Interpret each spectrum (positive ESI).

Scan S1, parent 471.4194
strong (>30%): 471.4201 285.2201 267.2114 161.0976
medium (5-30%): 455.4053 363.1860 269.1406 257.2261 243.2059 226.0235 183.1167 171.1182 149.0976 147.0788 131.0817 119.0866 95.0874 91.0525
Ion formula probably C32H55O2+. Some main peaks are unassigned, so the spectrum may be mixed. tR 799 s.

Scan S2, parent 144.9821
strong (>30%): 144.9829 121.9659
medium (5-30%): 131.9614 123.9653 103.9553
Likely inorganic or metal-containing ion. Estimated probability 0.80. tR 799 s.

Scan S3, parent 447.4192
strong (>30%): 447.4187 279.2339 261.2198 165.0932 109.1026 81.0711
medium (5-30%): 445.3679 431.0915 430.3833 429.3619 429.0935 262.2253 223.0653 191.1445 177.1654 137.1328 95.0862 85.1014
Small ions: 137.1328 C10H17+, 85.1014 C6H13+. No confident formula. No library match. tR 800 s.

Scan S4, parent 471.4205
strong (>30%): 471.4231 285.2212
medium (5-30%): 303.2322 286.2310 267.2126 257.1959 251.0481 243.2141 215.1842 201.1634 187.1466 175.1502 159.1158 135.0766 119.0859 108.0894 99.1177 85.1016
Small ions: 119.0859 C9H11+, 85.1016 C6H13+. Tentative formulas, best first: C32H55O2+ (35% of fragment height). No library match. tR 802 s.

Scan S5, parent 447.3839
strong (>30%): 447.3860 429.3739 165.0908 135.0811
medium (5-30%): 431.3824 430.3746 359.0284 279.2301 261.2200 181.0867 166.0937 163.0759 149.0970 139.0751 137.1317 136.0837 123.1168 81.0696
Likely formula C29H50O3 ([M+H]+, ion C29H51O3+). Estimated probability 0.83. tR 803 s.
Peak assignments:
  81.0696 = C6H9+
  123.1168 = C9H15+
  135.0811 = C9H11O+
  137.1317 = C10H17+
  139.0751 = C8H11O2+
  149.0970 = C10H13O+
  163.0759 = C10H11O2+
  165.0908 = C10H13O2+
  181.0867 = C10H13O3+
  429.3739 = C29H49O2+ loss of H2O
  447.3860 = precursor
Structure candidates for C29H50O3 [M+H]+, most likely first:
  Tocopherylquinone, CC1=C(C)C(=O)C(CCC(C)(O)CCCC(C)CCCC(C)CCCC(C)C)=C(C)C1=O 0.50
  CC1=C(C)C(=O)C2(CCC(C)CCCC(C)CCCC(C)CCCC(C)C)OC2(C)C1=O 0.06
  CC1=C(C)C2=C(CCC(C)(CCCC(C)CCCC(C)CCCC(C)C)O2)C(C)(O)C1=O 0.06
  Cc1c(O)c(C)c2c(c1CO)OC(C)(CCCC(C)CCCC(C)CCCC(C)C)CC2 0.05
  CC1=C(C)C(C)(O)C(=O)C2=C1OC(C)(CCCC(C)CCCC(C)CCCC(C)C)CC2 0.04
  something else 0.29

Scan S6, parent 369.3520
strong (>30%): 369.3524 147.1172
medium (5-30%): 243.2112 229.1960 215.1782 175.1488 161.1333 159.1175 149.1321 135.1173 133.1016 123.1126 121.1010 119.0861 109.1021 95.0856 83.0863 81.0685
[M+H-H2O]+ of C27H46O; best candidate, uncertain: Cholesterol, CC(C)CCCC(C)C1CCC2C3CC=C4CC(O)CCC4(C)C3CCC12C. Estimated probability 0.58. tR 803 s.
Peak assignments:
  83.0863 = C6H11+
  95.0856 = C7H11+
  109.1021 = C8H13+
  119.0861 = C9H11+
  121.1010 = C9H13+
  133.1016 = C10H13+
  135.1173 = C10H15+
  147.1172 = C11H15+
  149.1321 = C11H17+
  159.1175 = C12H15+
  161.1333 = C12H17+
  175.1488 = C13H19+
  229.1960 = C17H25+
  243.2112 = C18H27+
  369.3524 = precursor
Structure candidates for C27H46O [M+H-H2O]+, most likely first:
  Cholesterol, CC(C)CCCC(C)C1CCC2C3CC=C4CC(O)CCC4(C)C3CCC12C 0.58
  something else 0.42

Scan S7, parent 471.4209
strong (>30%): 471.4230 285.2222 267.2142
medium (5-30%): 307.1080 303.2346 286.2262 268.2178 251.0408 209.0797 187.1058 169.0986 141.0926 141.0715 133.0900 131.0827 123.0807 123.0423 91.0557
Small ions: 123.0807 C8H11O+. No confident formula. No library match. tR 803 s.

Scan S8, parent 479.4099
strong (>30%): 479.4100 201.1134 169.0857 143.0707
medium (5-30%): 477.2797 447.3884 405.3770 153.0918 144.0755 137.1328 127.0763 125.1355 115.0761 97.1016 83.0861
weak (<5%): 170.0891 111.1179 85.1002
Small ions: 143.0707 C7H11O3+, 137.1328 C10H17+, 97.1016 C7H13+, 83.0861 C6H11+. No confident formula. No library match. tR 805 s.

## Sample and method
Organism or sample type: Homo sapiens
Mass spectrometer: maXis 4G
Preparation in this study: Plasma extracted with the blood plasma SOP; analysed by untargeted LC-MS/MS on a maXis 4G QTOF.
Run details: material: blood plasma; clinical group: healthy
Title: Nobel twin study blood plasma
